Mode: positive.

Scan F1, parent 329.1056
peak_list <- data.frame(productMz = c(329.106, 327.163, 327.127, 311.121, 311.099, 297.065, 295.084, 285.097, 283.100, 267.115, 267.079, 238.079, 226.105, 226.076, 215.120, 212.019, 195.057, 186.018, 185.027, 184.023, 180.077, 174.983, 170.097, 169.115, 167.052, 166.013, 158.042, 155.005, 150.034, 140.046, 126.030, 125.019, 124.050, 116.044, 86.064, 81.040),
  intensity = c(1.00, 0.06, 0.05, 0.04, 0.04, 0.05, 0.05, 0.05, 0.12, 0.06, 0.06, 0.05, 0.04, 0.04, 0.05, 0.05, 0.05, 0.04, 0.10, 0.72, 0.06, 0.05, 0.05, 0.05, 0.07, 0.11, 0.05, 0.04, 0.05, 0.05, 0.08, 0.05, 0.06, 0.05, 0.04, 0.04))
Fragments with one fitting formula: 170.097 C12H12N+, 124.050 C5H6N3O+. Observed at 166 s.

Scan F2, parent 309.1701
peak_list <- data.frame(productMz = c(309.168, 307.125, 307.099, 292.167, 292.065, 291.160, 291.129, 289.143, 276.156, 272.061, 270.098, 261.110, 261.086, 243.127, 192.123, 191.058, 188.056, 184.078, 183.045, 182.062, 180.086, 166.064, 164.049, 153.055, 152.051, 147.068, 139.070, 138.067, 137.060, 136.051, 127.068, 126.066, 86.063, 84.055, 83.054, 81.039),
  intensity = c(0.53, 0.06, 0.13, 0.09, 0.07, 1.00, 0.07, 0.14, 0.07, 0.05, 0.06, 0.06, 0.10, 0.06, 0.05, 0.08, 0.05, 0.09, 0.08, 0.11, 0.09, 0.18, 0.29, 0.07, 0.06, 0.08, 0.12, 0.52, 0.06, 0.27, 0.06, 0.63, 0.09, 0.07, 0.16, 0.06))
Fragments with one fitting formula: 153.055 C8H9O3+, 126.066 C5H8N3O+. Observed at 170 s.

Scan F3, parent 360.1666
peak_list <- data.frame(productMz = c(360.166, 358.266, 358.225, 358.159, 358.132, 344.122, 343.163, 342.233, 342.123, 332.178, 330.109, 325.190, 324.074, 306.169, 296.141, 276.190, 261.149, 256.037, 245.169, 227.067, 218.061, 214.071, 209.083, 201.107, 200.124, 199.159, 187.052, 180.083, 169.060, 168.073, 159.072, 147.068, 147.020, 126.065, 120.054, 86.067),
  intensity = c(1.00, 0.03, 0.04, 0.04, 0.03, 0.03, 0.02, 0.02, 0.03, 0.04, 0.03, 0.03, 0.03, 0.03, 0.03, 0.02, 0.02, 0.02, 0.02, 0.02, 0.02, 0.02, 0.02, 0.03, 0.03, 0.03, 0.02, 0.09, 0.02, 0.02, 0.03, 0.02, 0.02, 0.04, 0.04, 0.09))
Fragments with one fitting formula: 169.060 C7H9N2O3+, 126.065 C5H8N3O+. Observed at 172 s.

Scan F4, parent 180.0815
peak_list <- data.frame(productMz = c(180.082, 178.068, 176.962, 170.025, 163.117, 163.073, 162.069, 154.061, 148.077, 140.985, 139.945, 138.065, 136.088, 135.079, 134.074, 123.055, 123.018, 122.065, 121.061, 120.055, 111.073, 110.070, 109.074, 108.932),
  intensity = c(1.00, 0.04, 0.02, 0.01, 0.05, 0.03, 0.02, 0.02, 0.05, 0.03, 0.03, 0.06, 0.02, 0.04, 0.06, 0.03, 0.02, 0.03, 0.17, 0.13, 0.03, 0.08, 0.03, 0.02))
Mass differences fit CH2O2 to 134.074. Observed at 181 s.

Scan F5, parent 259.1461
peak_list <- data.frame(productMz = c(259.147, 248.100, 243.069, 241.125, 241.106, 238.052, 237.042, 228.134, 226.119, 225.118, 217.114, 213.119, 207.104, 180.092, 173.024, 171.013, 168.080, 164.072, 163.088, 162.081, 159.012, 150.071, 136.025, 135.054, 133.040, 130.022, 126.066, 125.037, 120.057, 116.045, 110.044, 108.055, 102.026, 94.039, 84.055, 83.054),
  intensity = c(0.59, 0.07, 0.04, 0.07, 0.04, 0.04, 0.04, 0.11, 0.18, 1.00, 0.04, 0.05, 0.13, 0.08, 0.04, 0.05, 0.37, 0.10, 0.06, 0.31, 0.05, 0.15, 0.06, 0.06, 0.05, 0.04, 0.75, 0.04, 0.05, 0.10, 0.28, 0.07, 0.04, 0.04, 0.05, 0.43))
Unassigned. Observed at 184 s.

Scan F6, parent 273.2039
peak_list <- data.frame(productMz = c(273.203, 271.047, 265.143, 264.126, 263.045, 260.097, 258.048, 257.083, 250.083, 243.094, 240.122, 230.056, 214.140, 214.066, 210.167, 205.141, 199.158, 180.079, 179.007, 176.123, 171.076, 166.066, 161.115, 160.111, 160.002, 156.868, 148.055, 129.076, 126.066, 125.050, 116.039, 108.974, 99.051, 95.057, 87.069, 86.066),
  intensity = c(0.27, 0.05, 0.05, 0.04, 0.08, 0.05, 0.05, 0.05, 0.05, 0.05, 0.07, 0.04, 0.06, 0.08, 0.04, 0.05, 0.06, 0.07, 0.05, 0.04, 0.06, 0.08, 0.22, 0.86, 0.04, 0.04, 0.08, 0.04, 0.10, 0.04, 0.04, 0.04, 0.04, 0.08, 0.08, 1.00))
Unknown. Observed at 193 s.

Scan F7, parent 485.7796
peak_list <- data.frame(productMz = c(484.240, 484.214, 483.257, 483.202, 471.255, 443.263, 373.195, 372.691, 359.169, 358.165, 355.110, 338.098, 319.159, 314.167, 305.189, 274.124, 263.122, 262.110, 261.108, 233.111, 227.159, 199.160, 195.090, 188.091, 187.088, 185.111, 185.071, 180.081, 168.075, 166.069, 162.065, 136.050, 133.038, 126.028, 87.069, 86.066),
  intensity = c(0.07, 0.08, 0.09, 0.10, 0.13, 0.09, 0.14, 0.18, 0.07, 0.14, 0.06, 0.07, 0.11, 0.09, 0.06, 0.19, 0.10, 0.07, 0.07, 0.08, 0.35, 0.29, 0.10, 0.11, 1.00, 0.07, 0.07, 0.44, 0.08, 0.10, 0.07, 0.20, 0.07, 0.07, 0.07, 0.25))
Fragments with one fitting formula: 136.050 C6H6N3O+. Observed at 195 s.

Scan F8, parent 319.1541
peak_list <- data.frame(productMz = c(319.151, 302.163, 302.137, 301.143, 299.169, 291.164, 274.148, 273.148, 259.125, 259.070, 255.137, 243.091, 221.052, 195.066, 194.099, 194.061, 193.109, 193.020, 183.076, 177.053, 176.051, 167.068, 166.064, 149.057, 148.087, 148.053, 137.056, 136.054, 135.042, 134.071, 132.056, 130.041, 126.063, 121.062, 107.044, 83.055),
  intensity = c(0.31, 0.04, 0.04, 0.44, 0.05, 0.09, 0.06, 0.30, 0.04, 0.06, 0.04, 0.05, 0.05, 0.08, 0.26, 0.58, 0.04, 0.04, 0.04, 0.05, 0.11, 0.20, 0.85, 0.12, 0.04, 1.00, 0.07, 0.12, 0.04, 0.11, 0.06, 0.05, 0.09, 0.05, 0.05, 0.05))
Mass differences fit H2O to 301.143, CH2O2 to 273.148. Fragments with one fitting formula: 134.071 C7H8N3+. Observed at 198 s.

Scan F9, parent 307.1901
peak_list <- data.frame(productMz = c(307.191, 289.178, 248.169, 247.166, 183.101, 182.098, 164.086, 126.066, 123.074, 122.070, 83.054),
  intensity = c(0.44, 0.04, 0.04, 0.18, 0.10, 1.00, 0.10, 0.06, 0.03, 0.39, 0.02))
Fragments with one fitting formula: 122.070 C6H8N3+. Observed at 223 s.

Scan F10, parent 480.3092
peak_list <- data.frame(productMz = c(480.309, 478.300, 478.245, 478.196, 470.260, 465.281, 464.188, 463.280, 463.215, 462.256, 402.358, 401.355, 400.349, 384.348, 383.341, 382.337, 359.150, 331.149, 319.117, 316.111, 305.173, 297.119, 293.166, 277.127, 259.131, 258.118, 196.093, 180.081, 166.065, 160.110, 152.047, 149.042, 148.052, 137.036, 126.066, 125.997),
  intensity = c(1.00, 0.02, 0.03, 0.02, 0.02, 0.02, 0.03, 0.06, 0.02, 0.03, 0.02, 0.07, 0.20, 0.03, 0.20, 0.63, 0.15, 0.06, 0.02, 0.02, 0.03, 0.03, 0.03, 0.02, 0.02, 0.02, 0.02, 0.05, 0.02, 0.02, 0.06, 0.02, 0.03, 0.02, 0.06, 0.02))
Mass differences fit SO3 to 400.349. Fragments with one fitting formula: 126.066 C5H8N3O+. Observed at 226 s.

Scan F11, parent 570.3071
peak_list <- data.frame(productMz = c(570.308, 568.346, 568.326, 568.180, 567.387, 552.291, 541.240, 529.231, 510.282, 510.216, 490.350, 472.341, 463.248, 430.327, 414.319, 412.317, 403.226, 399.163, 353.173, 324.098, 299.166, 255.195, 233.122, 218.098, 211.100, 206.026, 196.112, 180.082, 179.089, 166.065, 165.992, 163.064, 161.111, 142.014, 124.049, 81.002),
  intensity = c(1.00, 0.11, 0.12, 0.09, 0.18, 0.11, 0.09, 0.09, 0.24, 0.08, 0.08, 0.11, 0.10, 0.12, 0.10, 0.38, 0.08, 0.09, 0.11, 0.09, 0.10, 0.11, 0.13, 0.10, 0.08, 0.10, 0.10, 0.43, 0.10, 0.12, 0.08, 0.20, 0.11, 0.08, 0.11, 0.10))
Mass differences fit C2H4O2 to 510.282. Fragments with one fitting formula: 142.014 C5H4NO4+. Observed at 231 s.

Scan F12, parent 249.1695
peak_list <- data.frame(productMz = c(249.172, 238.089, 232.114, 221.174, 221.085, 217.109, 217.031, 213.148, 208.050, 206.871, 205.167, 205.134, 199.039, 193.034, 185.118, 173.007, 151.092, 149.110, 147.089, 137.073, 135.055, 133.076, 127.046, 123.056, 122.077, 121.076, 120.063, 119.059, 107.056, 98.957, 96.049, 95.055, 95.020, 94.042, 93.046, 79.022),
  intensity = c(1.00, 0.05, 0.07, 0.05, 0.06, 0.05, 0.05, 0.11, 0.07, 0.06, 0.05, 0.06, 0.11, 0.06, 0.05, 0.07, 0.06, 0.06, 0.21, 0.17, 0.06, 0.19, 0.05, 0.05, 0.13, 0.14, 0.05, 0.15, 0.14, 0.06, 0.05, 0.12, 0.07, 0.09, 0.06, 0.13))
Mass differences fit CO to 221.174, 2 H2O to 213.148. Fragments with one fitting formula: 133.076 C8H9N2+, 121.076 C7H9N2+. Observed at 244 s.

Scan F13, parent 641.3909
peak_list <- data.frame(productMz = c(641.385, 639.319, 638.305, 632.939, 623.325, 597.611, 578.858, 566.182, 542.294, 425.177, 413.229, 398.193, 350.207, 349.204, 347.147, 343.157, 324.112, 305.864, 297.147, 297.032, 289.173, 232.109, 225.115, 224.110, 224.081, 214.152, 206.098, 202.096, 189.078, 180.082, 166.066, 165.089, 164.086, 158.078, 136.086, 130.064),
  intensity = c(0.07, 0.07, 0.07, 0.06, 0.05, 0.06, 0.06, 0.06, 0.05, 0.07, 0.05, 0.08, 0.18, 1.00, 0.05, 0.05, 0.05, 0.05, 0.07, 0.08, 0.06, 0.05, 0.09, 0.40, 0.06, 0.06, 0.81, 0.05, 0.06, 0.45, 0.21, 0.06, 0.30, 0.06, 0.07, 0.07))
Fragments with one fitting formula: 136.086 C7H10N3+, 130.064 C9H8N+. Observed at 262 s.

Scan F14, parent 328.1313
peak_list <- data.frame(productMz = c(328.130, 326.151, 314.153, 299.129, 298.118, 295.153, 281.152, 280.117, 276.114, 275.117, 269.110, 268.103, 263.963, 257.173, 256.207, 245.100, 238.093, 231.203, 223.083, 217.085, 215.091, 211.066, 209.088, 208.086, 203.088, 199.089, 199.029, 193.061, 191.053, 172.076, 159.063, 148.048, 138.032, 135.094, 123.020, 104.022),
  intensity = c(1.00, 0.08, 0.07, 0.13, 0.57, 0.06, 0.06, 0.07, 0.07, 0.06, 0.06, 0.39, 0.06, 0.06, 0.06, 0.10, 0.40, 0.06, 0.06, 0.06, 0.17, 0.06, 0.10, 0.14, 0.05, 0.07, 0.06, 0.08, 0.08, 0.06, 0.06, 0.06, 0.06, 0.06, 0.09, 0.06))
Tentative composition C17H18N3O4+. Observed at 265 s.

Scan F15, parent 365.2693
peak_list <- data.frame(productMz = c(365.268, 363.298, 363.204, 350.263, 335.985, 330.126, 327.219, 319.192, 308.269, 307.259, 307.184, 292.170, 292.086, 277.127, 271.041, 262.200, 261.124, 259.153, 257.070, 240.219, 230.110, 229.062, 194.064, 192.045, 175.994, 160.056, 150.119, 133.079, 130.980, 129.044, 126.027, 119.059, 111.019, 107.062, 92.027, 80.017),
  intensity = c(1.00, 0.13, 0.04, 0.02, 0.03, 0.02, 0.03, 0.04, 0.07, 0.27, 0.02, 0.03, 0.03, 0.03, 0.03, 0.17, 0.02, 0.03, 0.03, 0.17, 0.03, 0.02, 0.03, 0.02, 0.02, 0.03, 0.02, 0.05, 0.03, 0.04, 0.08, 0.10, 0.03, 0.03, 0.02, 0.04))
Fragments with one fitting formula: 111.019 C4H3N2O2+. Observed at 273 s.

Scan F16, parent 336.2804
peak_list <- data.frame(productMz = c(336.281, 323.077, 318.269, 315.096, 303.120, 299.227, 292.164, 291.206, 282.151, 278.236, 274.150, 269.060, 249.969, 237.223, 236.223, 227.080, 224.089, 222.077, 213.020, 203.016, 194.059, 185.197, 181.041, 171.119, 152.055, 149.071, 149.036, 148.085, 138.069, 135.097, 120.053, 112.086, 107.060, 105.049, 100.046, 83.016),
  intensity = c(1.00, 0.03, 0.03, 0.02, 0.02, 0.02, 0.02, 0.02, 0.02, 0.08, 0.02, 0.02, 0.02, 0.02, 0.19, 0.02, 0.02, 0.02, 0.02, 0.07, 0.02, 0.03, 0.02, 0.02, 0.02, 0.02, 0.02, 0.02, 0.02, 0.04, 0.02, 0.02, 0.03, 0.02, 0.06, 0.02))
Mass differences fit H2O to 318.269. Fragments with one fitting formula: 112.086 C5H10N3+, 107.060 C6H7N2+. Observed at 307 s.

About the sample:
Sample origin: Homo sapiens
Acquired on: maXis
Study design: Evaluation of a fecal sampling kit by LC-MS, comparing swab storage solutions of 95% versus 100% ethanol. Kit components (swabs, solutions) and solvents were run as blanks alongside human fecal swab samples.
Material: feces on swab
Treatment: storage in 100% ethanol
Data set: 20200205 FecalKit LCMS Evaluation
